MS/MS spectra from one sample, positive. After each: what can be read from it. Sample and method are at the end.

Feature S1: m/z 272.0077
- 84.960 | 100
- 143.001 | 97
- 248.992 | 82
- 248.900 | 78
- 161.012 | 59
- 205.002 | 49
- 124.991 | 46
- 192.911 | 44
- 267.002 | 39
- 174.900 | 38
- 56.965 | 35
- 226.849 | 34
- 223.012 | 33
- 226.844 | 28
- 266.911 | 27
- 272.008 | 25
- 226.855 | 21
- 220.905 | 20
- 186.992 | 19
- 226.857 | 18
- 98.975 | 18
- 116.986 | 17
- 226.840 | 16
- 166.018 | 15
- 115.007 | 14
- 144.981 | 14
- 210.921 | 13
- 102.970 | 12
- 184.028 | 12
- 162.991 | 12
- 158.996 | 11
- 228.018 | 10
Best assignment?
Reads as calcium adduct ion (CaC8H10NO7+). CE 30.

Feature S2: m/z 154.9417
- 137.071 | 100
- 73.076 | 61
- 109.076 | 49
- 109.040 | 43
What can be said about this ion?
Reads as inorganic or metal-containing ion. This scan alone may not settle the call. CE 30.

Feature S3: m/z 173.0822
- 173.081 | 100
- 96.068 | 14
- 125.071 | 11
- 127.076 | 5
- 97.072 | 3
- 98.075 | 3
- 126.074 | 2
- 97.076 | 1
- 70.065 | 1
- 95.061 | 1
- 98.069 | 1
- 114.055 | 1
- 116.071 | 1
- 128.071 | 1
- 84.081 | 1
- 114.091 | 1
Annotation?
Losses from the precursor: CH2O2 to 127.076. Low-mass fragments fit 97.076 C5H9N2+, 70.065 C4H8N+. No formula scored well. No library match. CE 30.

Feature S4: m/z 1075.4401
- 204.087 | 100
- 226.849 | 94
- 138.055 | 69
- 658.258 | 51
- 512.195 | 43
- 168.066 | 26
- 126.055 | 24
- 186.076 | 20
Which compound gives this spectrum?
Low-mass fragments fit 168.066 C8H10NO3+, 138.055 C7H8NO2+, 126.055 C6H8NO2+. No formula scored well. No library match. CE 30.

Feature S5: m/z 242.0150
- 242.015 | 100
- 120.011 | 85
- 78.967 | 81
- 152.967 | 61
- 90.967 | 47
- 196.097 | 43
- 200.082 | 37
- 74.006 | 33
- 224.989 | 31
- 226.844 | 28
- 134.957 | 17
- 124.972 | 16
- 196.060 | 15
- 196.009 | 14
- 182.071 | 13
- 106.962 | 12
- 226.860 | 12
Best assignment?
Likely 3-Mercaptolactate-cysteine disulfide, NC(CSSCC(O)C(=O)O)C(=O)O (C6H11NO5S2, [M+H]+). CE 30.
Peaks:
  74.006 C2H4NS+ (C4H8O5S lost)
  78.967 CH3S2+ (C5H9NO5 lost)
  90.967 C2H3S2+ (C4H9NO5 lost)
  106.962 C2H3OS2+ (C4H9NO4 lost)
  120.011 C3H6NO2S+ (C3H6O3S lost)
  124.972 C2H5O2S2+ (C4H7NO3 lost)
  134.957 C3H3O2S2+ (C3H9NO3 lost)
  152.967 C3H5O3S2+ (C3H7NO2 lost)
  196.009 C5H10NO3S2+ (CH2O2 lost)
  224.989 C6H9O5S2+ (NH3 lost)
  242.015 C6H12NO5S2+ (precursor)
Structure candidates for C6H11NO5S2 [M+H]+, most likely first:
  3-Mercaptolactate-cysteine disulfide, NC(CSSCC(O)C(=O)O)C(=O)O: 0.72
  not listed: 0.28

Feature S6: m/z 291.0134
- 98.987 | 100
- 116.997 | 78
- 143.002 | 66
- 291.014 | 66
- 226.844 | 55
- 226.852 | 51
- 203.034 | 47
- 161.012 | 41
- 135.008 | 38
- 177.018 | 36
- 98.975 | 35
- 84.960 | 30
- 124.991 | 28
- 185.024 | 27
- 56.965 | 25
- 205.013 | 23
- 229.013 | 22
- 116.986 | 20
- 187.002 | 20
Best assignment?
Reads as calcium adduct ion (CaC7H11N2O8+). CE 30.

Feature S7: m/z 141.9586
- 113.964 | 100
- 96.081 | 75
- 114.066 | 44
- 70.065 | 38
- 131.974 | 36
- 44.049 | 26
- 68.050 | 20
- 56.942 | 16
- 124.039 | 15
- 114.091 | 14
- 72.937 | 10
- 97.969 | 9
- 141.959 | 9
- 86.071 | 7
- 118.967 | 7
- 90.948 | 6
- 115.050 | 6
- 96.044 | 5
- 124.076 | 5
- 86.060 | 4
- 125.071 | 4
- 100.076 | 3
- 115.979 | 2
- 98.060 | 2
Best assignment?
Reads as inorganic or metal-containing ion. This scan alone may not settle the call. CE 30.

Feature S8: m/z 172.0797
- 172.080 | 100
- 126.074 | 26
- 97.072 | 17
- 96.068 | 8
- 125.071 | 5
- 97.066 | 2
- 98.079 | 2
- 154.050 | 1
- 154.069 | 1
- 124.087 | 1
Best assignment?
Ion formula C7H11N2O3+; adduct and structure open. What was isolated is the M+1 isotope of that ion. CE 30.

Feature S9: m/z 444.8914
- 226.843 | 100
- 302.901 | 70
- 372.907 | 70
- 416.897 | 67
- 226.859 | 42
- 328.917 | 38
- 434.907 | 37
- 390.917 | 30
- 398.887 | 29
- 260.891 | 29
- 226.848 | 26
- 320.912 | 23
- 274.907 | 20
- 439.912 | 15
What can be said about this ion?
Best ion formula, uncertain: C15H11Br2O6+. CE 30.

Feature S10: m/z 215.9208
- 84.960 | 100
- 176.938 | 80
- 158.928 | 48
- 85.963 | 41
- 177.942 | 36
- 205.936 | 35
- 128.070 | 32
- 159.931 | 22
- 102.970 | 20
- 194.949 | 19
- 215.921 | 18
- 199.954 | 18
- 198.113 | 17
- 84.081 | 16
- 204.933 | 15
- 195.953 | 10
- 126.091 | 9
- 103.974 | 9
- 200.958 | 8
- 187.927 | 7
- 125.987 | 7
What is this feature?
Reads as inorganic or metal-containing ion. CE 30.

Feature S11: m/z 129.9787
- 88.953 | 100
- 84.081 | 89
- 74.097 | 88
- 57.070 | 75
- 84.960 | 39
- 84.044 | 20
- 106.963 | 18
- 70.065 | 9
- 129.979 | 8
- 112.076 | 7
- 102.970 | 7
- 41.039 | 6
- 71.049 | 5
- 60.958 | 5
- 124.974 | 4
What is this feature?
No formula scored well. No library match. CE 30.

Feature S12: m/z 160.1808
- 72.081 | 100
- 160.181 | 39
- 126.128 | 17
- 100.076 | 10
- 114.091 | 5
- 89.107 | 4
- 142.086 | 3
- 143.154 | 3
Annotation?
Best ion formula, uncertain: C8H22N3+. The call may need more than this one scan. CE 30.
Peaks:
  72.081 C4H10N+ (C4H12N2 lost)
  89.107 C4H13N2+ (C4H9N lost)
  160.181 C8H22N3+ (precursor)

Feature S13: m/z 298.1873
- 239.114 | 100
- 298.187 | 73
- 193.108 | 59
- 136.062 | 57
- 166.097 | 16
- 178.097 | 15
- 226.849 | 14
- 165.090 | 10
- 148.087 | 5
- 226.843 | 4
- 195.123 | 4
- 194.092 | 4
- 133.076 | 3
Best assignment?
Best ion formula, uncertain: C13H24N5O3+. Class: Carboxylic acids and derivatives. CE 30.
Peaks:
  136.062 C5H6N5+ (C8H18O3 lost)
  148.087 C8H10N3+ (C5H14N2O3 lost)
  165.090 C8H11N3O+•
  166.097 C8H12N3O+ (C5H12N2O2 lost)
  178.097 C9H12N3O+ (C4H12N2O2 lost)
  193.108 C9H13N4O+ (C4H11NO2 lost)
  194.092 C9H12N3O2+ (C4H12N2O lost)
  195.123 C9H15N4O+ (C4H9NO2 lost)
  239.114 C10H15N4O3+ (C3H9N lost)
  298.187 C13H24N5O3+ (precursor)
Structure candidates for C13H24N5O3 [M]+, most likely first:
  Diphthamide, C[N+](C)(C)C(CCc1nc(CC(N)C(=O)O)c[nH]1)C(N)=O: 0.26
  not listed: 0.74

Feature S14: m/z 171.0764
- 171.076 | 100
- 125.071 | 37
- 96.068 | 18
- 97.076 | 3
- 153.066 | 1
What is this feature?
Tentatively 1-methyl-5-imidazolelactic acid, Cn1cncc1CC(O)C(=O)O (C7H10N2O3, [M+H]+). Class: Azoles. CE 30.
Peaks:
  97.076 C5H9N2+ (C2H2O3 lost)
  125.071 C6H9N2O+ (CH2O2 lost)
  171.076 C7H11N2O3+ (precursor)
Structure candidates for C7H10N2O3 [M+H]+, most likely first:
  1-methyl-5-imidazolelactic acid, Cn1cncc1CC(O)C(=O)O: 0.56
  2-hydroxy-3-(1-methylimidazol-4-yl)propanoic acid, Cn1cnc(CC(O)C(=O)O)c1: 0.07
  not listed: 0.37

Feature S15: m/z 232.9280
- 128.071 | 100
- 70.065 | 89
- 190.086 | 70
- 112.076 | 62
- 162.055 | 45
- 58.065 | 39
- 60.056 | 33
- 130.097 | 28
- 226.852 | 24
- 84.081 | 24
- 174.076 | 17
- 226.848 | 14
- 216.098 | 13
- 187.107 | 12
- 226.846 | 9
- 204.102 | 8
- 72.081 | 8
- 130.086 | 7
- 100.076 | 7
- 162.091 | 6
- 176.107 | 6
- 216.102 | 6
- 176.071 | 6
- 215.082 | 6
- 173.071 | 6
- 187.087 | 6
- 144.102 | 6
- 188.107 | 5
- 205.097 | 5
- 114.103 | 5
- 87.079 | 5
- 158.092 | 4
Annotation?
No formula scored well. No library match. CE 30.
